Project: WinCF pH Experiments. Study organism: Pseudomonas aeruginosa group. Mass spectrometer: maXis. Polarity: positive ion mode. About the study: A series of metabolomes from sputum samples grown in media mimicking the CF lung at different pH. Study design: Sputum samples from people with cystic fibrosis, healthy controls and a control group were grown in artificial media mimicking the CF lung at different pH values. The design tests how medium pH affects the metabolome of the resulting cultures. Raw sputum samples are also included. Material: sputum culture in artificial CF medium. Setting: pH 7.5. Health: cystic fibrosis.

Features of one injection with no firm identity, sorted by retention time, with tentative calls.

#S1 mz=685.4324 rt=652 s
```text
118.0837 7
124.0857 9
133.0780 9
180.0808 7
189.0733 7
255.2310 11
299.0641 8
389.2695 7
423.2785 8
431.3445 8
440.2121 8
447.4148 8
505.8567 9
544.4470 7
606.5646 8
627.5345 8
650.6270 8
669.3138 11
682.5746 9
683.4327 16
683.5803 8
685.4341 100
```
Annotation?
Best ion formula, uncertain: C42H63NaO4P+. Another ion of the same compound would help confirm this.

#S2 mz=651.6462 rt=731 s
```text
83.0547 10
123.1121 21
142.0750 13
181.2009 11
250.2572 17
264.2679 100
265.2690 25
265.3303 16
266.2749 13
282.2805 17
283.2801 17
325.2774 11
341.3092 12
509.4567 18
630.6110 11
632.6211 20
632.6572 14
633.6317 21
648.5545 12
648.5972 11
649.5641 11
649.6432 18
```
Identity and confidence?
Best ion formula, uncertain: C42H84NO3+. The selected precursor is its M+1 isotope peak.

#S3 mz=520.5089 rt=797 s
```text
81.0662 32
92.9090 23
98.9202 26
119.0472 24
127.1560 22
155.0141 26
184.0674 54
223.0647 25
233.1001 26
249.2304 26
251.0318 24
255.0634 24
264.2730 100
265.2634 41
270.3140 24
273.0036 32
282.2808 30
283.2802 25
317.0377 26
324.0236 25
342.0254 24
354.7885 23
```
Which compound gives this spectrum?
Best ion formula, uncertain: C34H66NO2+. Much of the strong signal is not assigned to this ion.

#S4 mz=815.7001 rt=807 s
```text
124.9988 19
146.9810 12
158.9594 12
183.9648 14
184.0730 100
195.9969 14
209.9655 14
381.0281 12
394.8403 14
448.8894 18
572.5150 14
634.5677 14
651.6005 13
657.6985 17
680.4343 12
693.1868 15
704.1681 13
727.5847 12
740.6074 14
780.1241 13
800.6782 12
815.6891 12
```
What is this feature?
Probably SM 42:1;O2, C47H95N2O6P, as [M+H]+.
